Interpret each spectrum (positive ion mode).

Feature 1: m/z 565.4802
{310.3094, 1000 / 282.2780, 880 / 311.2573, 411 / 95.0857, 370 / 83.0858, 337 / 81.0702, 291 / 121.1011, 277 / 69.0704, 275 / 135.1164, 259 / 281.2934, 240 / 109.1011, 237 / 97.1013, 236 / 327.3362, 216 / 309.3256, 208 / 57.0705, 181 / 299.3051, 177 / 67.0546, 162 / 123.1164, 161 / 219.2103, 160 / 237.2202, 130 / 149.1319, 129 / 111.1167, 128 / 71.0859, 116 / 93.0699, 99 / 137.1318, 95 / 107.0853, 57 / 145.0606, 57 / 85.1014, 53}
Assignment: Composition C35H65O5+; not identified further. Class: Glycerolipids. Estimated probability 0.92. Retention time: 22.9 min.
Peaks:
57.0705 = C4H9+
67.0546 = C5H7+
69.0704 = C5H9+
71.0859 = C5H11+
81.0702 = C6H9+
83.0858 = C6H11+
85.1014 = C6H13+
93.0699 = C7H9+
95.0857 = C7H11+
97.1013 = C7H13+
107.0853 = C8H11+
109.1011 = C8H13+
111.1167 = C8H15+
121.1011 = C9H13+
135.1164 = C10H15+
137.1318 = C10H17+
149.1319 = C11H17+
219.2103 = C16H27+
237.2202 = C16H29O+
311.2573 = C19H35O3+

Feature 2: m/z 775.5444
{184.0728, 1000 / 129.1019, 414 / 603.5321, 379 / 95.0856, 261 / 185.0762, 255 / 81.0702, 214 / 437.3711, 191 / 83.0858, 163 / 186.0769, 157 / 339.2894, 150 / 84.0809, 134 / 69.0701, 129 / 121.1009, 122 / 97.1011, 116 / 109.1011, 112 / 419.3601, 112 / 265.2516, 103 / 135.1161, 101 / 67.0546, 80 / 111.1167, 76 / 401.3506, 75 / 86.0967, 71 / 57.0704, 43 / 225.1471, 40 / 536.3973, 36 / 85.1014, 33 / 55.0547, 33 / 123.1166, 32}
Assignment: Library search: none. No confident formula. Fragments with one fitting formula: 135.1161 C10H15+, 129.1019 C6H13N2O+, 121.1009 C9H13+, 111.1167 C8H15+, 109.1011 C8H13+, 97.1011 C7H13+, 95.0856 C7H11+, 86.0967 C5H12N+, 84.0809 C5H10N+, 83.0858 C6H11+, 81.0702 C6H9+, 69.0701 C5H9+, 67.0546 C5H7+. Retention time: 23.0 min.

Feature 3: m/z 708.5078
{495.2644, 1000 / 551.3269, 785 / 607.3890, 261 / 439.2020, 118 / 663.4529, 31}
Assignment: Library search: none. Tentative formulas, best first: C44H71NO4P+ (score 0.12, explains 96%). Retention time: 23.0 min.

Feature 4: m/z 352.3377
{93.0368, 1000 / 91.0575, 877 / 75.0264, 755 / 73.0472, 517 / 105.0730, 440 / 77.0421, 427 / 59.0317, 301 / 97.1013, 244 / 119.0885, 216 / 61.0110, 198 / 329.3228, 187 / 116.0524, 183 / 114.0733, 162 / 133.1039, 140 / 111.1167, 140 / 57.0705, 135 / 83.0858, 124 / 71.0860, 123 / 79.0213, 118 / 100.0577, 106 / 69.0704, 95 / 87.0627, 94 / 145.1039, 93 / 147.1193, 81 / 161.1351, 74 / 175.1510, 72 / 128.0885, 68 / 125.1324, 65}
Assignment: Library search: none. No confident formula. Fragments with one fitting formula: 125.1324 C9H17+, 111.1167 C8H15+, 97.1013 C7H13+, 83.0858 C6H11+, 71.0860 C5H11+, 69.0704 C5H9+, 57.0705 C4H9+. Retention time: 22.8 min.

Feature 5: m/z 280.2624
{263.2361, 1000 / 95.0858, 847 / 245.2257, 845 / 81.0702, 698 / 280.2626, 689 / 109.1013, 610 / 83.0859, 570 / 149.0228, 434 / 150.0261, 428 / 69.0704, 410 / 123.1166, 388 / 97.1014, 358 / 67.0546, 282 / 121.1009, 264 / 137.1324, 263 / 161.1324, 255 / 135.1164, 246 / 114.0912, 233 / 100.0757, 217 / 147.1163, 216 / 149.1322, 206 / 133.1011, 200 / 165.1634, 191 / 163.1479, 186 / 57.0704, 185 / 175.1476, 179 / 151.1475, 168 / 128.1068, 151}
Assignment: Tentatively the lipid FA 18:2 amide (C18H33NO, [M+H]+). Estimated probability 0.50. Retention time: 23.0 min.
Peaks:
57.0704 = C4H9+
67.0546 = C5H7+
69.0704 = C5H9+
81.0702 = C6H9+
83.0859 = C6H11+
95.0858 = C7H11+
97.1014 = C7H13+
100.0757 = C5H10NO+
109.1013 = C8H13+
114.0912 = C6H12NO+
121.1009 = C9H13+
128.1068 = C7H14NO+
133.1011 = C10H13+
135.1164 = C10H15+
137.1324 = C10H17+
147.1163 = C11H15+
149.1322 = C11H17+
151.1475 = C11H19+
163.1479 = C12H19+
165.1634 = C12H21+
245.2257 = C18H29+ (loss of H2O + NH3)
263.2361 = C18H31O+ (loss of NH3)
280.2626 = C18H34NO+ precursor

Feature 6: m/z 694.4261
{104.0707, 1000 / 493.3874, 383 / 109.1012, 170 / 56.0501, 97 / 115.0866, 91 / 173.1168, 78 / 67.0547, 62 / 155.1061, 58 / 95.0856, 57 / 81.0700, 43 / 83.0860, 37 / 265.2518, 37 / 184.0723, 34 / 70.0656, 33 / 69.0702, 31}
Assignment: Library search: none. No confident formula. Fragments with one fitting formula: 115.0866 C5H11N2O+, 109.1012 C8H13+, 104.0707 C4H10NO2+, 95.0856 C7H11+, 67.0547 C5H7+. Retention time: 23.0 min.

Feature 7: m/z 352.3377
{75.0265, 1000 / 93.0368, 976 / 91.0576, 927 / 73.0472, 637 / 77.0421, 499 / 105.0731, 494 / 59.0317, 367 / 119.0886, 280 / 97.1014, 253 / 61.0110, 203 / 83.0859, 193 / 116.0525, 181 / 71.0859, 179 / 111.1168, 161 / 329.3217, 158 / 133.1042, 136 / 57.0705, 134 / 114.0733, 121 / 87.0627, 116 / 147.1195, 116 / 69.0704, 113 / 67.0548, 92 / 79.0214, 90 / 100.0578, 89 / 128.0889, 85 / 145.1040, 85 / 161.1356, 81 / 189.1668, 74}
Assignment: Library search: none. No confident formula. Fragments with one fitting formula: 111.1168 C8H15+, 97.1014 C7H13+, 83.0859 C6H11+, 71.0859 C5H11+, 69.0704 C5H9+, 67.0548 C5H7+. Retention time: 23.0 min.

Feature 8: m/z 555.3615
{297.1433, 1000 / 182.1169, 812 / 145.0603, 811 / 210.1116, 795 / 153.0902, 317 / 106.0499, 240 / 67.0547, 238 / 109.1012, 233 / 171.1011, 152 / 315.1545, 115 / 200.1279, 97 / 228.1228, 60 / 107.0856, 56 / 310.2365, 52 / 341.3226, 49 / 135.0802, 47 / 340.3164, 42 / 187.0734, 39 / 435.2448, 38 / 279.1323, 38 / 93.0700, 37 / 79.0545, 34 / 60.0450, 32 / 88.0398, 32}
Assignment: Ion C29H51N2O8+, likely [M+H]+ of C29H50N2O8; structure open. Estimated probability 0.86. Retention time: 22.8 min.
Peaks:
67.0547 = C5H7+
106.0499 = C3H8NO3+
107.0856 = C8H11+
109.1012 = C8H13+
135.0802 = C9H11O+
145.0603 = C5H9N2O3+
153.0902 = C9H13O2+
171.1011 = C9H15O3+
182.1169 = C10H16NO2+
200.1279 = C10H18NO3+
210.1116 = C11H16NO3+
228.1228 = C11H18NO4+
297.1433 = C14H21N2O5+
310.2365 = C18H32NO3+
315.1545 = C14H23N2O6+

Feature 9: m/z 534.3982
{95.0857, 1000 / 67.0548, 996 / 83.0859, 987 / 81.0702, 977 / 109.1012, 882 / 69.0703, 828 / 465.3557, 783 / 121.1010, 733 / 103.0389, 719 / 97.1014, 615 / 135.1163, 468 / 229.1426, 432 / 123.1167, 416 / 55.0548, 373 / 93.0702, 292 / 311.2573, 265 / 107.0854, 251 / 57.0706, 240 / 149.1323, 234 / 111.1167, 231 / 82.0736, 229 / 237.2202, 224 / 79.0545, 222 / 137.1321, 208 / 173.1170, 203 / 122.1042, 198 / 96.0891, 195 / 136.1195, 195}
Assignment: Tentative composition C28H56NO8+. Retention time: 22.9 min.
Peaks:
55.0548 = C4H7+
57.0706 = C4H9+
67.0548 = C5H7+
69.0703 = C5H9+
79.0545 = C6H7+
81.0702 = C6H9+
83.0859 = C6H11+
93.0702 = C7H9+
95.0857 = C7H11+
97.1014 = C7H13+
103.0389 = C4H7O3+
107.0854 = C8H11+
109.1012 = C8H13+
111.1167 = C8H15+
121.1010 = C9H13+
135.1163 = C10H15+
137.1321 = C10H17+
149.1323 = C11H17+
173.1170 = C9H17O3+
229.1426 = C12H21O4+
237.2202 = C16H29O+
311.2573 = C19H35O3+

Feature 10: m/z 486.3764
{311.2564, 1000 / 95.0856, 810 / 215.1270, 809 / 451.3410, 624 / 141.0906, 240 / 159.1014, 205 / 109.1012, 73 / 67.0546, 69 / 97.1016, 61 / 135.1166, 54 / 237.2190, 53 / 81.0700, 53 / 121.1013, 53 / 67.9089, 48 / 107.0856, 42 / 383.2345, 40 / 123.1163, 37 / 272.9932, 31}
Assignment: Composition C27H52NO6+; not identified further. Class: Glycerolipids. Estimated probability 0.97. Retention time: 22.9 min.
Peaks:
67.0546 = C5H7+
81.0700 = C6H9+
95.0856 = C7H11+
97.1016 = C7H13+
107.0856 = C8H11+
109.1012 = C8H13+
121.1013 = C9H13+
135.1166 = C10H15+
141.0906 = C8H13O2+
159.1014 = C8H15O3+
215.1270 = C11H19O4+
451.3410 = C27H47O5+ (loss of H2O + NH3)

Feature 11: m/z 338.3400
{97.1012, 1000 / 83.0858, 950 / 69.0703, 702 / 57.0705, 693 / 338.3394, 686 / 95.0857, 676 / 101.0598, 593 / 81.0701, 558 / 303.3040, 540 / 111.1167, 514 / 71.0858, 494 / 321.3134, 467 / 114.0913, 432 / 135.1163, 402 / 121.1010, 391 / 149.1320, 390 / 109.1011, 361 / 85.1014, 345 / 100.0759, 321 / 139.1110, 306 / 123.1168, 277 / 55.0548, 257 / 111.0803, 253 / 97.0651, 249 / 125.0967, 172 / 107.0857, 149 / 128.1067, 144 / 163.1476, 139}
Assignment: Ion C22H44NO+, likely [M+H]+ of C22H43NO; structure open. Class: Fatty Acyls. Estimated probability 0.94. Retention time: 22.8 min.
Peaks:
55.0548 = C4H7+
57.0705 = C4H9+
69.0703 = C5H9+
71.0858 = C5H11+
81.0701 = C6H9+
83.0858 = C6H11+
85.1014 = C6H13+
95.0857 = C7H11+
97.0651 = C6H9O+
97.1012 = C7H13+
100.0759 = C5H10NO+
107.0857 = C8H11+
109.1011 = C8H13+
111.0803 = C7H11O+
111.1167 = C8H15+
114.0913 = C6H12NO+
121.1010 = C9H13+
125.0967 = C8H13O+
128.1067 = C7H14NO+
135.1163 = C10H15+
139.1110 = C9H15O+
149.1320 = C11H17+
163.1476 = C12H19+
303.3040 = C22H39+ (loss of H2O + NH3)
338.3394 = C22H44NO+ precursor

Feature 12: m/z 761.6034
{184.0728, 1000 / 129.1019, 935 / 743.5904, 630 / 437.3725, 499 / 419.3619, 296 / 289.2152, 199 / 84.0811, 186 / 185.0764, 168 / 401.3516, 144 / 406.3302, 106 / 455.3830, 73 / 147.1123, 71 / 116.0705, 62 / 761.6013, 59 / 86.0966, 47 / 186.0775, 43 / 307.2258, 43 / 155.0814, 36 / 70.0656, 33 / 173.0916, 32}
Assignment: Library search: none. No confident formula. Fragments with one fitting formula: 147.1123 C6H15N2O2+, 129.1019 C6H13N2O+, 116.0705 C5H10NO2+, 84.0811 C5H10N+. Retention time: 23.0 min.

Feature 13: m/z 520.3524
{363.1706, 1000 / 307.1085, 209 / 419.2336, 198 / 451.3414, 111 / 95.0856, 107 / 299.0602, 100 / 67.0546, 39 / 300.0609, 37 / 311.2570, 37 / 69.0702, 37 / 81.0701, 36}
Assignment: [M+NH4]+ of C30H47O4P; best candidate, uncertain: bis(2,4-ditert-butylphenyl) ethyl phosphate, CCOP(=O)(Oc1ccc(C(C)(C)C)cc1C(C)(C)C)Oc1ccc(C(C)(C)C)cc1C(C)(C)C. A better scan would help confirm this. Estimated probability 0.57. Retention time: 22.9 min.
Peaks:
95.0856 = C7H11+
307.1085 = C16H20O4P+
363.1706 = C20H28O4P+
419.2336 = C24H36O4P+
Possible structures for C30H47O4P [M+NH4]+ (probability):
bis(2,4-ditert-butylphenyl) ethyl phosphate, CCOP(=O)(Oc1ccc(C(C)(C)C)cc1C(C)(C)C)Oc1ccc(C(C)(C)C)cc1C(C)(C)C: 57%
not listed: 43%

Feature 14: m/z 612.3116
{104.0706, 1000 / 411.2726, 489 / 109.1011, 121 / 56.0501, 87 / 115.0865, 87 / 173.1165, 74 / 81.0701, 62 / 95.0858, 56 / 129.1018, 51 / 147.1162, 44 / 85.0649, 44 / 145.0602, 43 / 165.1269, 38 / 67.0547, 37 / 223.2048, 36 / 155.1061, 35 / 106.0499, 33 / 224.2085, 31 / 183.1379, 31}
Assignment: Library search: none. No confident formula. Fragments with one fitting formula: 129.1018 C6H13N2O+, 115.0865 C5H11N2O+, 109.1011 C8H13+, 104.0706 C4H10NO2+, 95.0858 C7H11+, 81.0701 C6H9+, 56.0501 C3H6N+. Retention time: 22.8 min.

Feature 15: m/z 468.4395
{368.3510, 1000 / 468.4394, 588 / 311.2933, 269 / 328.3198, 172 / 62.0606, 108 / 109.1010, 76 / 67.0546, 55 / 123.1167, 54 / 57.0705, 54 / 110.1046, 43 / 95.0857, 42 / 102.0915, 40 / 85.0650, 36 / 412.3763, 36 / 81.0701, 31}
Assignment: Likely CCCCCCCCCCCCCCCCCC(=O)OCCN1C(C)(C)CC(O)CC1(C)C or a close isomer (C29H57NO3, [M+H]+). Class: Fatty Acyls. Estimated probability 0.70. Retention time: 23.0 min.
Peaks:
57.0705 = C4H9+
62.0606 = C2H8NO+
67.0546 = C5H7+
95.0857 = C7H11+
109.1010 = C8H13+
311.2933 = C20H39O2+
328.3198 = C20H42NO2+
368.3510 = C23H46NO2+
468.4394 = C29H58NO3+ precursor
Possible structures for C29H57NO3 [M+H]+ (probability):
CCCCCCCCCCCCCCCCCC(=O)OCCN1C(C)(C)CC(O)CC1(C)C: 70%
not listed: 30%

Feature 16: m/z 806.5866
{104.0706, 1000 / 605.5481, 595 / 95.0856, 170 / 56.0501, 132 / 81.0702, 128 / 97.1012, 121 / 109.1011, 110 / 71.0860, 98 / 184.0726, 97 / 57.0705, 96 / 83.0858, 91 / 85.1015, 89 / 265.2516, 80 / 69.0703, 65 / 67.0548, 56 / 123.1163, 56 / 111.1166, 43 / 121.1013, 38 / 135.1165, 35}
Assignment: Tentatively the lipid PS 37:0 (C43H84NO10P, [M+H]+). Estimated probability 0.54. Retention time: 22.9 min.
Peaks:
56.0501 = C3H6N+
57.0705 = C4H9+
67.0548 = C5H7+
69.0703 = C5H9+
71.0860 = C5H11+
81.0702 = C6H9+
83.0858 = C6H11+
85.1015 = C6H13+
95.0856 = C7H11+
97.1012 = C7H13+
104.0706 = C4H10NO2+
109.1011 = C8H13+
111.1166 = C8H15+
184.0726 = C5H15NO4P+
265.2516 = C18H33O+
605.5481 = C39H73O4+

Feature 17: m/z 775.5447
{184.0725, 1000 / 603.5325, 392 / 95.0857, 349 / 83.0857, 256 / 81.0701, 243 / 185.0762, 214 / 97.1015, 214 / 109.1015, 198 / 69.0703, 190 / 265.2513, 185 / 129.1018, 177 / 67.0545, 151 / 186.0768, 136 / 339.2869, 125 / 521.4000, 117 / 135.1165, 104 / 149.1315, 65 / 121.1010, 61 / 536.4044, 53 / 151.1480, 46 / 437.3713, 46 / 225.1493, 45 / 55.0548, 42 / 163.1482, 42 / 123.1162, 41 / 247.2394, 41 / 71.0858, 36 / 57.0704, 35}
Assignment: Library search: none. No confident formula. Fragments with one fitting formula: 135.1165 C10H15+, 129.1018 C6H13N2O+, 121.1010 C9H13+, 109.1015 C8H13+, 97.1015 C7H13+, 95.0857 C7H11+, 83.0857 C6H11+, 81.0701 C6H9+, 69.0703 C5H9+, 67.0545 C5H7+. Retention time: 22.8 min.

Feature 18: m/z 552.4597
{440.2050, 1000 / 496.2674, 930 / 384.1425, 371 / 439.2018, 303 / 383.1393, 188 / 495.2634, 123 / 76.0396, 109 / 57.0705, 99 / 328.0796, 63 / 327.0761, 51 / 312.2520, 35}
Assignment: Tentative composition C33H62NO5+. Much of the strong signal is not assigned to this ion. Retention time: 22.9 min.

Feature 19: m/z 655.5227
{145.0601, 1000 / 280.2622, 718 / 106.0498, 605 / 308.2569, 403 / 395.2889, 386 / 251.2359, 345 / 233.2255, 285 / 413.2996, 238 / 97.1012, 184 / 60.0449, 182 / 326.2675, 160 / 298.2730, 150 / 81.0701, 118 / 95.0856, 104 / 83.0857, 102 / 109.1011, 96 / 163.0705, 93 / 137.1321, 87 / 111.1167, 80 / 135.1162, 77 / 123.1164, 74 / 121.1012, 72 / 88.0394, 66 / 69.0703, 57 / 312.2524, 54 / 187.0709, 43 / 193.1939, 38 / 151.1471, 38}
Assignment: Ion C37H71N2O7+, likely [M+H]+ of C37H70N2O7; structure open. Estimated probability 1.00. Retention time: 22.9 min.
Peaks:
60.0449 = C2H6NO+
69.0703 = C5H9+
81.0701 = C6H9+
83.0857 = C6H11+
88.0394 = C3H6NO2+
95.0856 = C7H11+
97.1012 = C7H13+
106.0498 = C3H8NO3+
109.1011 = C8H13+
111.1167 = C8H15+
121.1012 = C9H13+
135.1162 = C10H15+
137.1321 = C10H17+
145.0601 = C5H9N2O3+
163.0705 = C5H11N2O4+
187.0709 = C7H11N2O4+
233.2255 = C17H29+
251.2359 = C17H31O+
280.2622 = C18H34NO+
298.2730 = C18H36NO2+
308.2569 = C19H34NO2+
312.2524 = C18H34NO3+
326.2675 = C19H36NO3+
395.2889 = C22H39N2O4+
413.2996 = C22H41N2O5+
Possible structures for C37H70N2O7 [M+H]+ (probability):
CC(C)CCCCCCCCCCCC(=O)OC(CCCCCCCCCCCC(C)C)CC(=O)NCC(=O)NC(CO)C(=O)O: 30%
NAGlySer 15:0/17:0, CCCCCCCCCCCCCCC(=O)OC(CCCCCCCC)CCCCCCCC(=O)NCC(=O)NC(CO)C(=O)O: 3%
not listed: 67%

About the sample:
Organism or sample type: Roseibacterium elongatum
Mass spectrometer: Q Exactive Plus
Preparation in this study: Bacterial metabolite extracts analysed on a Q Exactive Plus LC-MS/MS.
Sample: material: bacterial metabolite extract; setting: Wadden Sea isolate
Dataset: microbeMASST submission MPI Bremen
Accession: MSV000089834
